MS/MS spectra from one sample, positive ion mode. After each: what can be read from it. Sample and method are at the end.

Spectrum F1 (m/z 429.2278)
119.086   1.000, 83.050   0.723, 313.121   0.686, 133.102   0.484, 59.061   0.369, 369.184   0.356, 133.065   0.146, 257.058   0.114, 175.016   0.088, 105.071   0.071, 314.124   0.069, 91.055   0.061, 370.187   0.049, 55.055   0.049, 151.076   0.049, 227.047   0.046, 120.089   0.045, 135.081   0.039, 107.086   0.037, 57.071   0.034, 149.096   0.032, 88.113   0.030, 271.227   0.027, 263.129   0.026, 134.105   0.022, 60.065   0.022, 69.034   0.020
Ion C25H33O6+, likely [M+H]+ of C25H32O6; structure open. It comes off at 1.0 min.
Structure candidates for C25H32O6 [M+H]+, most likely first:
  0.10 Cc1ccc(C2OC3COC(c4ccc(C(C)C)cc4)OC3C(C(O)CO)O2)cc1C
  0.90 something else
Annotated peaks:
  55.055 C4H7+
  83.050 C5H7O+
  91.055 C7H7+
  105.071 C8H9+
  119.086 C9H11+
  133.065 C9H9O+
  133.102 C10H13+
  151.076 C9H11O2+

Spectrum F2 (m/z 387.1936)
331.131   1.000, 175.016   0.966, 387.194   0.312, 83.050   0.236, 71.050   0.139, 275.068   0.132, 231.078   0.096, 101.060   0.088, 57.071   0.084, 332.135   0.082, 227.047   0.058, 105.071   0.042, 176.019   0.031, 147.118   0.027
Best ion formula, uncertain: C21H27N2O5+. It comes off at 1.0 min.
Annotated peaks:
  57.071 C4H9+
  71.050 C4H7O+
  83.050 C5H7O+
  101.060 C5H9O2+
  105.071 C8H9+
  227.047 C12H7N2O3+
  231.078 C12H11N2O3+
  275.068 C13H11N2O5+
  331.131 C17H19N2O5+
  387.194 precursor

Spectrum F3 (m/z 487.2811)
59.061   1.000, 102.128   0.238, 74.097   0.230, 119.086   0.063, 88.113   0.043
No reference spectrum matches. Ranked ion formulas (unconfirmed): C27H39N2O6+ 0.63. Under C27H39N2O6+: fragments: 119.086 C9H11+, 102.128 C6H16N+, 88.113 C5H14N+, 74.097 C4H12N+, 59.061 C2H7N2+. It comes off at 1.0 min.

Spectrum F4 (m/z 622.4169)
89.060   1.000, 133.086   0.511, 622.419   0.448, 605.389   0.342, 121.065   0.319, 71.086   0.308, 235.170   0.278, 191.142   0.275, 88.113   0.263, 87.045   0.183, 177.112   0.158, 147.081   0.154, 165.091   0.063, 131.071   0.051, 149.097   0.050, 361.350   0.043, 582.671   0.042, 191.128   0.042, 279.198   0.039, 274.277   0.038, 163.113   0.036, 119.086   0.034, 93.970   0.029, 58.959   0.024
Best ion formula, uncertain: C31H60NO11+. It comes off at 1.0 min.
Annotated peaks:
  71.086 C5H11+
  87.045 C4H7O2+
  89.060 C4H9O2+
  121.065 C8H9O+
  131.071 C6H11O3+
  133.086 C6H13O3+
  147.081 C10H11O+
  149.097 C10H13O+
  165.091 C10H13O2+
  177.112 C8H17O4+
  235.170 C15H23O2+
  361.350 C25H45O+
  622.419 precursor

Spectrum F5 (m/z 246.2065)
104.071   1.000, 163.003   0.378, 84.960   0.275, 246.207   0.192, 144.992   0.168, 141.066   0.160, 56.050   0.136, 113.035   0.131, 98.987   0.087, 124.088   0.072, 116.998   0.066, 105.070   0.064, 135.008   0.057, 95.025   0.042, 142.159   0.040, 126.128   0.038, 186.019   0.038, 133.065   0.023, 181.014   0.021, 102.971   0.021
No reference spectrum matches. No confident formula. Small ions: 104.071 C4H10NO2+, 56.050 C3H6N+. It comes off at 1.0 min.

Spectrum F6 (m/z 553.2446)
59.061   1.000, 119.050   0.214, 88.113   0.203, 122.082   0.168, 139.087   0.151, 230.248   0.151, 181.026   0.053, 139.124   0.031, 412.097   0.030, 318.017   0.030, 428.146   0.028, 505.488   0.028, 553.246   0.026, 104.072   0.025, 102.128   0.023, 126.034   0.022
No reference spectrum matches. No confident formula. Small ions: 122.082 C4H12NO3+, 88.113 C5H14N+, 59.061 C2H7N2+. It comes off at 1.0 min.

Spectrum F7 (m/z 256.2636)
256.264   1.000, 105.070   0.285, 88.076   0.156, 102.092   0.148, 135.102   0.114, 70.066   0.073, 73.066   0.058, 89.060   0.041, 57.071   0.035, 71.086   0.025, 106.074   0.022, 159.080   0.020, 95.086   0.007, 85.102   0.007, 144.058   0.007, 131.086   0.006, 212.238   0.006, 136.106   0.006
Ion formula C16H34NO+; adduct and structure open. It comes off at 1.0 min.
Annotated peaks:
  57.071 C4H9+
  70.066 C4H8N+
  71.086 C5H11+
  73.066 C4H9O+
  88.076 C4H10NO+
  102.092 C5H12NO+
  256.264 precursor

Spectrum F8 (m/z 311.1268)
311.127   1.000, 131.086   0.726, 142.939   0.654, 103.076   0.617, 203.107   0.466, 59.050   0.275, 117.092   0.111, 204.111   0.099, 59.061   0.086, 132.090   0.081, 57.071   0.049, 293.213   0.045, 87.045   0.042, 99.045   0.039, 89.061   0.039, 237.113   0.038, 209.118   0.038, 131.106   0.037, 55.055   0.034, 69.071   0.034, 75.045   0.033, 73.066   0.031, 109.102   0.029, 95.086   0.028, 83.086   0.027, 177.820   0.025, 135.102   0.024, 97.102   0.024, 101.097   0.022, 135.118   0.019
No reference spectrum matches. No confident formula. Small ions: 131.086 C10H11+, 117.092 C6H13O2+, 103.076 C5H11O2+, 99.045 C5H7O2+, 89.061 C4H9O2+, 87.045 C4H7O2+, 59.061 C2H7N2+, 59.050 C3H7O+, 57.071 C4H9+. It comes off at 1.0 min.

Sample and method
Organism: Homo sapiens
Preparation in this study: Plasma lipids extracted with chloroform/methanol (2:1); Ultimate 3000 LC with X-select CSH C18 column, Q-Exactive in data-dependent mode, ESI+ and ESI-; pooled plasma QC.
Material: plasma
Extract: chloroform/methanol (2:1)
Method: positive mode (ESI+)
Data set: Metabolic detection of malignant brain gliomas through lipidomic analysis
